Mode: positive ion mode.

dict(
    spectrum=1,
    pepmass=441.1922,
    peak_list={441.1927: (0.70, "C25H29O7+ (precursor)"), 339.1211: (1.00, "C20H19O5+ (*CC1c2cc(C=CC=O)cc(OC)c2OC1c1ccc(O)c(OC)c1)"), 321.1035: 0.21, 311.1311: (0.19, "C19H19O4+"), 307.0958: (0.40, "C19H15O4+"), 247.0753: (0.20, "C17H11O2+"), 215.0692: (0.29, "C13H11O3+"), 203.0687: 0.34, 172.0546: 0.11, 137.0604: (0.66, "C8H9O2+")}
)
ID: [M+H]+ of C25H28O7, probably COc1cc(C2Oc3c(OC)cc(C=CC=O)cc3C2COC(=O)CC(C)C)ccc1O. Retention 4.9 min.
Structure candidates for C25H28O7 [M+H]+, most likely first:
- COc1cc(C2Oc3c(OC)cc(C=CC=O)cc3C2COC(=O)CC(C)C)ccc1O 71%
- not listed 29%

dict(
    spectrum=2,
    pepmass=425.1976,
    peak_list={323.1266: (1.00, "C20H19O4+"), 293.0732: 0.23, 291.1146: 0.21, 291.0997: (0.43, "C19H15O3+"), 277.0901: 0.09, 276.0789: 0.19, 263.1047: 0.29, 248.0860: 0.31, 231.0779: 0.10, 203.0886: 0.07}
)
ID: C25H29O6+; most likely C25H28O6 as [M+H]+. No structure assigned. Retention 4.7 min.

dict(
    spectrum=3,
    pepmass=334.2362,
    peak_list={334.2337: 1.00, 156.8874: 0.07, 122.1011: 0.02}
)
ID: Ion formula probably C18H33NNaO3+. Another ion of the same compound would help confirm this. Retention 4.7 min.

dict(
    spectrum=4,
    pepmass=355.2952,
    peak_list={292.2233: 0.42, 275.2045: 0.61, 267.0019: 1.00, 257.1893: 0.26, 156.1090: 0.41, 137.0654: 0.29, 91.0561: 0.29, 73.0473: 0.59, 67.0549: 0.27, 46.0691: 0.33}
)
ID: Fragments with one fitting formula: 67.0549 C5H7+. No formula scored well. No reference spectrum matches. Retention 4.6 min.

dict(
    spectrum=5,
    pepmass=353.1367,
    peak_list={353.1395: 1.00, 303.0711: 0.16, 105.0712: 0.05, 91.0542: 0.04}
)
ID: The ion is C19H22NaO5+. Another ion of the same compound would help confirm this. Retention 4.8 min.

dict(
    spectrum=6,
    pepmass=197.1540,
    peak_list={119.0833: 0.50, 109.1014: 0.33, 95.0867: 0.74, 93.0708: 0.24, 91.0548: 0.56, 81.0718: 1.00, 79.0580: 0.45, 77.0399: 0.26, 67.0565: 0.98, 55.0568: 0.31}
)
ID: The ion is C12H21O2+. A better scan would help confirm this. Much of the strong signal is not assigned to this ion. Retention 4.6 min.

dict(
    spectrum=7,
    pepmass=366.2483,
    peak_list={181.0828: 0.15, 135.0210: 0.03, 133.0627: 0.06, 107.0511: 0.08, 101.0999: 0.05, 99.0447: (1.00, "C5H7O2+"), 89.0612: (0.08, "C4H9O2+"), 88.0749: 0.03, 55.0181: (0.10, "C3H3O+")}
)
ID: [M+NH4]+ of C17H32O7; best candidate, uncertain: C=CC(=O)OCCOCCOCCOCCOCCOCCCC. Class: Carboxylic acids and derivatives. Retention 4.9 min.
Structure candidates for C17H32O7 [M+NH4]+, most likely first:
- C=CC(=O)OCCOCCOCCOCCOCCOCCCC 62%
- not listed 38%

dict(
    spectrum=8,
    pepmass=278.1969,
    peak_list={109.1022: 0.03, 99.0440: (1.00, "C5H7O2+"), 79.0568: 0.06, 55.0186: (0.13, "C3H3O+")}
)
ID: Ion formula probably C13H28NO5+. Another ion of the same compound would help confirm this. Retention 4.9 min.

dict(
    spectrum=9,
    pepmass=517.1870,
    peak_list={323.1313: (0.21, "C20H19O4+"), 301.1461: (1.00, "C18H21O4+"), 291.1087: (0.33, "C12H19O8+"), 263.1054: (0.12, "C18H15O2+"), 261.0886: 0.25, 233.0800: (0.18, "C13H13O4+"), 177.0547: (1.00, "C10H9O3+"), 173.0862: 0.15, 145.0314: 0.58, 117.0352: (0.23, "C8H5O+")}
)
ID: Ion formula probably C30H29O8+. A better scan would help confirm this. Retention 4.9 min.

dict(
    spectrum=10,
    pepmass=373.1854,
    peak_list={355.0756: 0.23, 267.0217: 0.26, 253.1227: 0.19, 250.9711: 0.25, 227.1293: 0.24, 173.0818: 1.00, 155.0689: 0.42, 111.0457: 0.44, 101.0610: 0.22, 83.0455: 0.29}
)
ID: Neutral losses: C6H10O4 to 227.1293. Fragments with one fitting formula: 111.0457 C6H7O2+. No formula scored well. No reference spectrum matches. Retention 4.8 min.

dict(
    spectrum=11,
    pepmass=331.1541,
    peak_list={251.1946: 0.35, 147.0825: (0.40, "C10H11O+"), 133.0656: (1.00, "C9H9O+"), 121.0658: (0.27, "C8H9O+"), 119.0850: (0.24, "C9H11+"), 107.0490: (0.25, "C7H7O+"), 105.0691: (0.31, "C8H9+"), 98.9850: 0.54, 91.0542: (0.16, "C7H7+"), 79.0536: (0.19, "C6H7+")}
)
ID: C19H23O5+; most likely C19H22O5 as [M+H]+. No structure assigned. Retention 4.8 min.

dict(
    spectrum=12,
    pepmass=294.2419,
    peak_list={277.2193: (0.60, "C18H29O2+"), 241.2002: 0.44, 149.1302: 0.70, 145.0996: 0.60, 107.0853: (1.00, "C8H11+"), 95.0872: (0.42, "C7H11+"), 91.0545: (0.51, "C7H7+"), 81.0720: 0.42, 79.0556: (0.54, "C6H7+"), 67.0556: (0.44, "C5H7+")}
)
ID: Ion formula probably C18H32NO2+. Retention 4.5 min.

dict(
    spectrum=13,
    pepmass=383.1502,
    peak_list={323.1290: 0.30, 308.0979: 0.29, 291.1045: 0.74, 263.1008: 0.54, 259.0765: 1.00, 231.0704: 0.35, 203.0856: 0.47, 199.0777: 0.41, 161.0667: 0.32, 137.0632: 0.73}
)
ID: The ion is C22H23O6+. A better scan would help confirm this. Much of the strong signal is not assigned to this ion. Retention 4.9 min.

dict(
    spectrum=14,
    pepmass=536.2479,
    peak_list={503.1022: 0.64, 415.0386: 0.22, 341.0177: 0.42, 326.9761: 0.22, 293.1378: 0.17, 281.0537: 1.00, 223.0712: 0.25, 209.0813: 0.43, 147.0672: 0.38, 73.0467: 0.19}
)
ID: Likely siloxane background ion. Retention 4.9 min.

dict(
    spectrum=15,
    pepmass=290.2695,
    peak_list={290.2696: (1.00, "C16H36NO3+ (precursor)"), 272.2658: 0.04, 230.8901: 0.03, 228.2325: (0.61, "C14H30NO+"), 184.2044: 0.03, 102.0916: (0.08, "C5H12NO+"), 88.0759: (0.12, "C4H10NO+"), 70.0669: (0.08, "C4H8N+"), 57.0723: 0.03, 43.0592: 0.02}
)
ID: [M+H]+ of C16H35NO3; a weak lead is 2-[decyl-[2-(2-hydroxyethoxy)ethyl]amino]ethanol, CCCCCCCCCCN(CCO)CCOCCO or something close to it. Class: Organonitrogen compounds. Retention 4.8 min.
Structure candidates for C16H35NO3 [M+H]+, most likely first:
- 2-[decyl-[2-(2-hydroxyethoxy)ethyl]amino]ethanol, CCCCCCCCCCN(CCO)CCOCCO 66%
- not listed 34%

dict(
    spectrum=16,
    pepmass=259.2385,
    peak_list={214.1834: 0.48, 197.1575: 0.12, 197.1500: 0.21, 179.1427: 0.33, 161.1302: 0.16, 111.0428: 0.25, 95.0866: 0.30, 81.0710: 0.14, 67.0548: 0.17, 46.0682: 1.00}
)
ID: Fragments with one fitting formula: 95.0866 C7H11+, 81.0710 C6H9+, 67.0548 C5H7+. No formula scored well. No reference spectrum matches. Retention 4.6 min.

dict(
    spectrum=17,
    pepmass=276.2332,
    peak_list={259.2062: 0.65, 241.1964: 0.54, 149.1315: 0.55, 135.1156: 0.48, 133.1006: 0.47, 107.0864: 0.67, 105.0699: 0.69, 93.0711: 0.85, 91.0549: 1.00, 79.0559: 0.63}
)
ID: Neutral losses: NH3 to 259.2062, H2O + NH3 to 241.1964. Candidate ion formulas, none certain: C18H30NO+ (86% of fragment height). If right, neutral C18H29NO, [M+H]+. Under C18H30NO+: peaks explained: 259.2062 C18H27O+, 241.1964 C18H25+, 149.1315 C11H17+, 133.1006 C10H13+, 107.0864 C8H11+, 105.0699 C8H9+, 93.0711 C7H9+, 91.0549 C7H7+, 79.0559 C6H7+. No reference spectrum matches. Retention 4.7 min.

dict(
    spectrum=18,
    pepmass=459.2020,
    peak_list={357.1410: 0.28, 357.1259: 0.28, 339.1189: 0.73, 307.1016: 0.87, 279.1156: (1.00, "C22H15+"), 261.0932: 0.32, 225.1634: (0.22, "C17H21+"), 203.0696: (0.71, "C12H11O3+"), 151.0391: (0.74, "C8H7O3+"), 137.0606: (0.93, "C8H9O2+")}
)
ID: Ion formula probably C25H31O8+. Another ion of the same compound would help confirm this. Retention 4.9 min.

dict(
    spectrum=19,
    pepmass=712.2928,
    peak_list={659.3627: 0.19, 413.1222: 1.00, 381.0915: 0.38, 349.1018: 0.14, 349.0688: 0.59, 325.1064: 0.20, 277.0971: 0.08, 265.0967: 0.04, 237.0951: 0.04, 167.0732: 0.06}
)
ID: Candidate ion formulas, none certain: C44H42NO8+ (86% of fragment height). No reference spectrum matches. Retention 4.6 min.

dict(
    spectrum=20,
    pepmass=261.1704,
    peak_list={160.9870: 0.03, 111.0107: 0.02, 100.9309: 0.08, 99.0445: (1.00, "C5H7O2+"), 91.0589: 0.04, 84.9619: 0.08, 55.0279: 0.05, 55.0201: 0.21}
)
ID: C13H25O5+; most likely C13H24O5 as [M+H]+. No structure assigned. Class: Carboxylic acids and derivatives. Retention 4.9 min.
Structure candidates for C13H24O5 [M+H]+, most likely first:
- 2-[2-(2-butoxyethoxy)ethoxy]ethyl prop-2-enoate, C=CC(=O)OCCOCCOCCOCCCC 46%
- not listed 54%

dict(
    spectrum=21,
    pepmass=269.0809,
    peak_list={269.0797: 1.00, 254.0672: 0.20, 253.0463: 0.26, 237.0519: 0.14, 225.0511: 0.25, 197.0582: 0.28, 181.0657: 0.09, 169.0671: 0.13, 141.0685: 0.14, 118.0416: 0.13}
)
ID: The ion is C16H13O4+. Retention 4.7 min.

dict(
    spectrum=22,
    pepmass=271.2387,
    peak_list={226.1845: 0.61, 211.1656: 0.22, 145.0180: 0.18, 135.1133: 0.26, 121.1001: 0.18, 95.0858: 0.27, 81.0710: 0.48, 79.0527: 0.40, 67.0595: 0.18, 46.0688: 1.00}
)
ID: Fragments with one fitting formula: 95.0858 C7H11+, 81.0710 C6H9+. No formula scored well. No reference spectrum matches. Retention 4.8 min.

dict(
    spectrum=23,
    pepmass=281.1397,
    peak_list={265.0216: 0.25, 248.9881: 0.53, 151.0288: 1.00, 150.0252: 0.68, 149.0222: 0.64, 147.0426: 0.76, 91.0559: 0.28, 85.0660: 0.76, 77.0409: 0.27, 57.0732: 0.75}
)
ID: Ion formula probably C15H21O5+. A better scan would help confirm this. Much of the strong signal is not assigned to this ion. Retention 4.6 min.

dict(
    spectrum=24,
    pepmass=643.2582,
    peak_list={643.2525: (1.00, "C28H44NaO15+ (precursor)"), 625.3448: 0.02, 557.2487: 0.04, 539.2018: (0.15, "C22H35O15+"), 471.1800: 0.04, 453.1654: (0.02, "C18H29O13+"), 385.1422: 0.05, 367.1365: 0.11, 281.0990: 0.11, 213.0611: (0.05, "C6H13O8+")}
)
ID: [M+Na]+ of C28H44O15; best candidate, uncertain: CC(O)CC(=O)OC(C)CC(=O)OC(C)CC(=O)OC(C)CC(=O)OC(C)CC(=O)OC(C)CC(=O)OC(C)CC(=O)O. Class: Carboxylic acids and derivatives. Another ion of the same compound would help confirm this. Retention 5.0 min.

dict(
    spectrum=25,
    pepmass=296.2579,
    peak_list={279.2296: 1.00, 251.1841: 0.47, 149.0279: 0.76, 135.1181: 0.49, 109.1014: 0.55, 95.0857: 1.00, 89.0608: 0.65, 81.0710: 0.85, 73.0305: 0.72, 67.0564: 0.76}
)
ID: The ion is C18H34NO2+. Retention 5.0 min.

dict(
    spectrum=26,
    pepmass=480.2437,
    peak_list={463.2198: (0.54, "C21H35O11+"), 377.1913: 0.31, 345.1486: 0.31, 259.1200: (0.59, "C12H19O6+"), 241.1121: 0.39, 205.1085: (0.30, "C9H17O5+"), 173.0798: (0.48, "C8H13O4+"), 155.0701: (0.67, "C8H11O3+"), 87.0443: (0.33, "C4H7O2+"), 69.0356: 1.00}
)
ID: The ion is C21H38NO11+. Class: Carboxylic acids and derivatives. Retention 4.7 min.

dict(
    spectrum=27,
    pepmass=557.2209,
    peak_list={557.2199: (1.00, "C24H38NaO13+ (precursor)"), 511.1309: 0.05, 471.1909: (0.04, "C22H31O11+"), 453.1711: (0.12, "C20H30NaO10+"), 367.1292: 0.03, 299.1119: 0.11, 281.1077: 0.02, 281.0929: 0.03, 199.1727: 0.03, 195.0636: (0.05, "C8H12NaO4+")}
)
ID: [M+Na]+ of C24H38O13, probably CC(O)CC(=O)OC(C)CC(=O)OC(C)CC(=O)OC(C)CC(=O)OC(C)CC(=O)OC(C)CC(=O)O. Class: Carboxylic acids and derivatives. A better scan would help confirm this. Retention 4.6 min.
Structure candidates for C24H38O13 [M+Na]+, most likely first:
- CC(O)CC(=O)OC(C)CC(=O)OC(C)CC(=O)OC(C)CC(=O)OC(C)CC(=O)OC(C)CC(=O)O 75%
- not listed 25%

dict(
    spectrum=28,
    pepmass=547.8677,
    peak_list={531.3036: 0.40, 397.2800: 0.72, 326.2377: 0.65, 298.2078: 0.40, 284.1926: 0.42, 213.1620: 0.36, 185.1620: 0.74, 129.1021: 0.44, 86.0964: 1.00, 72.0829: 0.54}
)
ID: Fragments with one fitting formula: 86.0964 C5H12N+. No formula scored well. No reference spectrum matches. Retention 4.7 min.

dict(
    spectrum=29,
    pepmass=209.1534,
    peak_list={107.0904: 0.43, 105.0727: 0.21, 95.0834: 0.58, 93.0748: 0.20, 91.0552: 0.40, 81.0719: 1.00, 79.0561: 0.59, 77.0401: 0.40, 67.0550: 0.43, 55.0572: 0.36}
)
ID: The ion is C13H21O2+. Another ion of the same compound would help confirm this. Much of the strong signal is not assigned to this ion. Retention 4.8 min.

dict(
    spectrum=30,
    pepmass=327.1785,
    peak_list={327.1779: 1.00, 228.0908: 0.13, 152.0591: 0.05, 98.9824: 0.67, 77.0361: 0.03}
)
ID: Ion formula probably C15H28NaO6+. Another ion of the same compound would help confirm this. Retention 4.9 min.

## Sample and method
Source given for the study: unidentified soil organisms
MS platform: TripleTOF 5600
Sample metadata: material: soil; method: positive mode, TripleTOF 5600
Data set: Nitrogen deposition soil samples
Accession: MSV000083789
